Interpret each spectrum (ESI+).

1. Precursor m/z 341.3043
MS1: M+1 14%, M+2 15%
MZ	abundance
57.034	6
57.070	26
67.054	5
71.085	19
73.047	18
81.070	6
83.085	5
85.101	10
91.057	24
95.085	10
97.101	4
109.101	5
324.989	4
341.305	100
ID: Likely the lipid MG 18:0 (C21H42O4, [M+H-H2O]+). Estimated probability 0.83. Observed at 2.3 min. CE 40.
Peaks:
57.034 = C3H5O+
57.070 = C4H9+
67.054 = C5H7+
71.085 = C5H11+
81.070 = C6H9+
83.085 = C6H11+
85.101 = C6H13+
95.085 = C7H11+
97.101 = C7H13+
109.101 = C8H13+
341.305 = precursor

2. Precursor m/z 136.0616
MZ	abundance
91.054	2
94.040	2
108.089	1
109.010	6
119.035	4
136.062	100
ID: Ion formula C5H6N5+; adduct and structure open. The spectrum may be mixed. Observed at 2.3 min. CE 40.

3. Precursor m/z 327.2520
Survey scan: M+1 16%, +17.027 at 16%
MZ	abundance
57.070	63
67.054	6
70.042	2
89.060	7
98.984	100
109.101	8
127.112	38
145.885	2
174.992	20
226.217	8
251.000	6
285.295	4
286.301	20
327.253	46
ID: Ion formula C19H35O4+; adduct and structure open. May be an in-source fragment. Observed at 2.3 min. CE 40.

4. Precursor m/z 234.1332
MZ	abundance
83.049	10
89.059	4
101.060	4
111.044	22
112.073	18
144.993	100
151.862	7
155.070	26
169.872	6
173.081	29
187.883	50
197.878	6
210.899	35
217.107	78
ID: Ion formula C10H20NO5+; adduct and structure open. The spectrum may be mixed. Observed at 2.3 min. CE 40.

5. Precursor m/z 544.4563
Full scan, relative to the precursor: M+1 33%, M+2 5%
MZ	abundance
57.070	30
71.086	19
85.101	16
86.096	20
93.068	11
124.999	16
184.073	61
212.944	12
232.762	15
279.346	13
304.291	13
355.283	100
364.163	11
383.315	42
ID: Fragments with one fitting formula: 86.096 C5H12N+, 85.101 C6H13+, 71.086 C5H11+, 57.070 C4H9+. Observed at 2.3 min. CE 40.

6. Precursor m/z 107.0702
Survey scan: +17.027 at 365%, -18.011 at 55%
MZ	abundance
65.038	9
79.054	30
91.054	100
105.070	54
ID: Ion formula C4H11O3+; adduct and structure open. This scan alone may not settle the call. Much of the strong signal is not assigned to this ion. Observed at 2.3 min. CE 40.

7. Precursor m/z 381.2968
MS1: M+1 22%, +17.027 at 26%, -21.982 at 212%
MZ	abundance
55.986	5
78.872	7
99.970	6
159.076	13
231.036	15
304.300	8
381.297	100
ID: Ion formula C21H42NaO4+; adduct and structure open. This ion alone may not settle the call. Observed at 2.2 min. CE 40.

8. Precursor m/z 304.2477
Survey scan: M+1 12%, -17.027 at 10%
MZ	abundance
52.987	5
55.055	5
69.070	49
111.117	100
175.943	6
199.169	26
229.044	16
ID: Likely 2,2,4-Trimethyl-1,3-pentadienol diisobutyrate, CC(C)C(=O)OCC(C)(C)C(OC(=O)C(C)C)C(C)C or a close isomer (C16H30O4, [M+NH4]+). Class: Carboxylic acids and derivatives. Estimated probability 0.88. Observed at 2.3 min. CE 40.
Peaks:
55.055 = C4H7+
69.070 = C5H9+
111.117 = C8H15+ (C8H19NO4 lost)
199.169 = C12H23O2+ (C4H11NO2 lost)
Structure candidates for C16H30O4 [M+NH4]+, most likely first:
2,2,4-Trimethyl-1,3-pentadienol diisobutyrate, CC(C)C(=O)OCC(C)(C)C(OC(=O)C(C)C)C(C)C (44%)
something else (56%)

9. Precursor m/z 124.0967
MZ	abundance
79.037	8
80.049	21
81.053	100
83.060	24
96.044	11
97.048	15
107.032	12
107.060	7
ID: Best ion formula, uncertain: C4H14NO3+. This ion alone may not settle the call. The spectrum may be mixed. Observed at 2.3 min. CE 40.

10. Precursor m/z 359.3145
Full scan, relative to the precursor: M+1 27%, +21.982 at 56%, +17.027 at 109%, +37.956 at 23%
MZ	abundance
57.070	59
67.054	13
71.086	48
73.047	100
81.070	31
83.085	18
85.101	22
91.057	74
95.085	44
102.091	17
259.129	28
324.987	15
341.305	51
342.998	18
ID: Ion formula C21H43O4+; adduct and structure open. Class: Glycerolipids. Estimated probability 1.00. Observed at 2.3 min. CE 40.
Peaks:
57.070 = C4H9+
67.054 = C5H7+
71.086 = C5H11+
81.070 = C6H9+
83.085 = C6H11+
85.101 = C6H13+
95.085 = C7H11+
341.305 = C21H41O3+ (H2O lost)

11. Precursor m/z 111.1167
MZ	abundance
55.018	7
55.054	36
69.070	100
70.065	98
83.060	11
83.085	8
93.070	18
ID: Losses from the precursor: C3H6 to 69.070, C4H8 to 55.054. Fragments with one fitting formula: 83.085 C6H11+, 69.070 C5H9+, 55.054 C4H7+. The spectrum may be mixed. Observed at 2.3 min. CE 40.

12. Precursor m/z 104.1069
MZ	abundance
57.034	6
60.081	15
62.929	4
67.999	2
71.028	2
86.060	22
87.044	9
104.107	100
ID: Ion formula C5H14NO+; adduct and structure open. The spectrum may be mixed. Observed at 2.3 min. CE 40.

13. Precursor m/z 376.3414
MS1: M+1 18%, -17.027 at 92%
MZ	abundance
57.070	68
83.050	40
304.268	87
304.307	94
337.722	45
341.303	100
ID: Best ion formula, uncertain: C21H46NO4+. Much of the strong signal is not assigned to this ion. Observed at 2.3 min. CE 40.

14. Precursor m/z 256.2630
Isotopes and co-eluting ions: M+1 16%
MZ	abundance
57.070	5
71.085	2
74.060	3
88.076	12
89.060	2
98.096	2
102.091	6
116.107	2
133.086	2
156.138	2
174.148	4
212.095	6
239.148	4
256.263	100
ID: Tentatively Palmitamide, CCCCCCCCCCCCCCCC(N)=O or a related isomer (C16H33NO, [M+H]+). Class: Fatty Acyls. Estimated probability 0.57. Observed at 2.3 min. CE 40.
Peaks:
57.070 = C4H9+ (C12H25NO lost)
71.085 = C5H11+ (C11H23NO lost)
74.060 = C3H8NO+ (C13H26 lost)
88.076 = C4H10NO+ (C12H24 lost)
98.096 = C6H12N+ (C10H22O lost)
102.091 = C5H12NO+ (C11H22 lost)
116.107 = C6H14NO+ (C10H20 lost)
156.138 = C9H18NO+ (C7H16 lost)
256.263 = precursor
Structure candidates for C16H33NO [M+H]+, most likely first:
Palmitamide, CCCCCCCCCCCCCCCC(N)=O (57%)
something else (43%)

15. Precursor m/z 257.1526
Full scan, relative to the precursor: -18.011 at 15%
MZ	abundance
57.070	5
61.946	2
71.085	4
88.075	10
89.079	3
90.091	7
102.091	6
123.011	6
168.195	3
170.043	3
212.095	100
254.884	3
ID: Losses from the precursor: C2H7N to 212.095. Fragments with one fitting formula: 90.091 C4H12NO+. Observed at 2.2 min. CE 40.

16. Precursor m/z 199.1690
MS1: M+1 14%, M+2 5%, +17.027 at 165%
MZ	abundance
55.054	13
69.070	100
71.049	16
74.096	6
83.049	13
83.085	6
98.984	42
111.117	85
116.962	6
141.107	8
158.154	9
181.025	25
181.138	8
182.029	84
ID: Ion formula C12H23O2+; adduct and structure open. This scan alone may not settle the call. Estimated probability 0.98. Observed at 2.3 min. CE 40.
Peaks:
55.054 = C4H7+ (C8H16O2 lost)
69.070 = C5H9+ (C7H14O2 lost)
71.049 = C4H7O+ (C8H16O lost)
83.049 = C5H7O+ (C7H16O lost)
83.085 = C6H11+ (C6H12O2 lost)
111.117 = C8H15+ (C4H8O2 lost)

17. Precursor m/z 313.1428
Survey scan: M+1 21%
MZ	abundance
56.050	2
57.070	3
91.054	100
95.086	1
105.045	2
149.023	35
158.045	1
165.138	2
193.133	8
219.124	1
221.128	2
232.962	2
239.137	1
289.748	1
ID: Likely Benzyl butyl phthalate, CCCCOC(=O)c1ccccc1C(=O)OCc1ccccc1 or a close isomer (C19H20O4, [M+H]+). Class: Benzene and substituted derivatives. Estimated probability 0.85. Observed at 2.3 min. CE 40.
Peaks:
91.054 = C7H7+
149.023 = C8H5O3+ (C11H16O lost)
Structure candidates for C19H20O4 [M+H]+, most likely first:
Benzyl butyl phthalate, CCCCOC(=O)c1ccccc1C(=O)OCc1ccccc1 (85%)
something else (15%)

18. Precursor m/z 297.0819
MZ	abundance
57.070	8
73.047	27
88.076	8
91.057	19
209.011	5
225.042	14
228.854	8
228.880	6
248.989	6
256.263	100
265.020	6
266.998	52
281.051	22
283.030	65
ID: Likely metal adduct ion. Estimated probability 0.76. Observed at 2.2 min. CE 40.

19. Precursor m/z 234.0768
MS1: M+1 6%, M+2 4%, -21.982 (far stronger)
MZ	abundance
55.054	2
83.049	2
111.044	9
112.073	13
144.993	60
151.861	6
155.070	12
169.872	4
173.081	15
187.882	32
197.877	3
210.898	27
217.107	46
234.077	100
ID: Ion C7H17NNaO4S+, likely [M+Na]+ of C7H17NO4S; structure open. Observed at 2.2 min. CE 40.

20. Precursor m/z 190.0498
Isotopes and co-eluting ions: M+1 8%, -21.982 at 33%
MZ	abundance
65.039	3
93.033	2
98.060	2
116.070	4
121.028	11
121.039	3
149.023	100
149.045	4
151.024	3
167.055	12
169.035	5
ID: Best ion formula, uncertain: C10H8NO3+. Estimated probability 0.66. Observed at 2.3 min. CE 40.
Peaks:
121.028 = C7H5O2+ (C3H3NO lost)
149.023 = C8H5O3+ (C2H3N lost)

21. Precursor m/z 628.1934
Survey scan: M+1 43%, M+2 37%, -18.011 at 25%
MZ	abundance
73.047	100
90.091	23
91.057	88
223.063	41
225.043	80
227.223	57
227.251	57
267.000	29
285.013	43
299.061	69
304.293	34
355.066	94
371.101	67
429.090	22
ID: Likely siloxane background ion. Estimated probability 0.95. Observed at 2.2 min. CE 40.

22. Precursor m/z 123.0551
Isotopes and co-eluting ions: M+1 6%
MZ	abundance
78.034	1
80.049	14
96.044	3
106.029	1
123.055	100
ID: Likely Nicotinamide, NC(=O)c1cccnc1 (C6H6N2O, [M+H]+). Class: Pyridines and derivatives. Estimated probability 0.71. Observed at 2.3 min. CE 40.
Peaks:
78.034 = C5H4N+ (CH3NO lost)
80.049 = C5H6N+ (HNCO lost)
96.044 = C5H6NO+ (HCN lost)
106.029 = C6H4NO+ (NH3 lost)
123.055 = precursor
Structure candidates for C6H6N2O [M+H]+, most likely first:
Nicotinamide, NC(=O)c1cccnc1 (71%)
something else (29%)

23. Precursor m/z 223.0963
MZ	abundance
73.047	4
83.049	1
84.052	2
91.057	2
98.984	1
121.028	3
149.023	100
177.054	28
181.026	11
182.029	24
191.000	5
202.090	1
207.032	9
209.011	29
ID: Likely Diethyl phthalate, CCOC(=O)c1ccccc1C(=O)OCC (C12H14O4, [M+H]+). Class: Benzene and substituted derivatives. Estimated probability 0.81. The spectrum may be mixed. Observed at 2.3 min. CE 40.
Peaks:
149.023 = C8H5O3+ (C4H10O lost)
177.054 = C10H9O3+ (C2H6O lost)
Structure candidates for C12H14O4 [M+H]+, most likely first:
Diethyl phthalate, CCOC(=O)c1ccccc1C(=O)OCC (81%)
3,3-diethoxy-2-benzofuran-1-one, CCOC1(OCC)OC(=O)c2ccccc21 (6%)
something else (13%)

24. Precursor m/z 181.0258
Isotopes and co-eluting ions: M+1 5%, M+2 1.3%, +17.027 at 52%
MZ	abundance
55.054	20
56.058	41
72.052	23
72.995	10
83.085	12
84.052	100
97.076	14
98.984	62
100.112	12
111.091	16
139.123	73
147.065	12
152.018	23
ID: Best ion formula, uncertain: C5H10O5P+. Much of the strong signal is not assigned to this ion. Observed at 2.3 min. CE 40.

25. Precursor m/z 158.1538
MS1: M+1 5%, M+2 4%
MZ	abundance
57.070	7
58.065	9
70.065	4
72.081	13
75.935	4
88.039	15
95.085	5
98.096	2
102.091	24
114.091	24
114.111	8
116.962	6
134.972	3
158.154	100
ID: Ion C9H20NO+, likely [M+H]+ of C9H19NO; structure open. Estimated probability 0.88. Observed at 2.2 min. CE 40.
Peaks:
57.070 = C4H9+ (C5H11NO lost)
58.065 = C3H8N+ (C6H12O lost)
70.065 = C4H8N+ (C5H12O lost)
72.081 = C4H10N+ (C5H10O lost)
95.085 = C7H11+ (C2H9NO lost)
98.096 = C6H12N+ (C3H8O lost)
102.091 = C5H12NO+ (C4H8 lost)
114.091 = C6H12NO+ (C3H8 lost)
158.154 = precursor

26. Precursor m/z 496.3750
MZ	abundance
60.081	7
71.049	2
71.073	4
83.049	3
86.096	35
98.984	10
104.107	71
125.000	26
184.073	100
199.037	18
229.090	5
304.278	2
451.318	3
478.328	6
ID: Tentatively the lipid LPC O-17:0 (C25H54NO6P, [M+H]+). Estimated probability 0.57. The spectrum may be mixed. Observed at 2.3 min. CE 40.
Peaks:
60.081 = C3H10N+
86.096 = C5H12N+
98.984 = H4O4P+
104.107 = C5H14NO+
125.000 = C2H6O4P+
184.073 = C5H15NO4P+
199.037 = C5H12O6P+

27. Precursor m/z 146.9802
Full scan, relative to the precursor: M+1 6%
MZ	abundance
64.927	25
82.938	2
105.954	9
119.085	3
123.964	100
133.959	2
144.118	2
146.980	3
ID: Probably not a sample metabolite as such: magnesium adduct ion, MgC2H4N2O2Cl+. Estimated probability 0.69. Observed at 2.3 min. CE 40.

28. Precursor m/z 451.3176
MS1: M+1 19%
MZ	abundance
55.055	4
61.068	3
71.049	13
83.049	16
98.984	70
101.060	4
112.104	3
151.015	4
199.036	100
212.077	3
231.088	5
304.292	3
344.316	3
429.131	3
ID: Formula candidates: C23H48O6P+, score 0.87; C28H44NaO3+, score 0.08. If right, neutral C23H47O6P, [M+H]+. Under C23H48O6P+: fragments: 199.036 C5H12O6P+, 151.015 C4H8O4P+, 98.984 H4O4P+, 83.049 C5H7O+, 71.049 C4H7O+. Observed at 2.3 min. CE 40.

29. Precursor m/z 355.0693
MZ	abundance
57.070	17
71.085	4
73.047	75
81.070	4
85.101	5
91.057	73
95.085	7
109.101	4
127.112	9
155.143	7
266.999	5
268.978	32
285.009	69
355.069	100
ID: Likely siloxane background ion. Estimated probability 0.95. Observed at 2.2 min. CE 40.

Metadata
Acquired on: Thermo Q Exactive HF-X Orbitrap
Study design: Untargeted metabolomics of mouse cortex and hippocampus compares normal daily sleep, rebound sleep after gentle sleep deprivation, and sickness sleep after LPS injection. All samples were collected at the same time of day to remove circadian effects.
Sample metadata: method: data-dependent MS/MS, positive mode; run type: pooled QC; chromatography: HILIC; SeQuant ZIC- pHILIC (150 x 2.1mm,5um); material: Brain
Title: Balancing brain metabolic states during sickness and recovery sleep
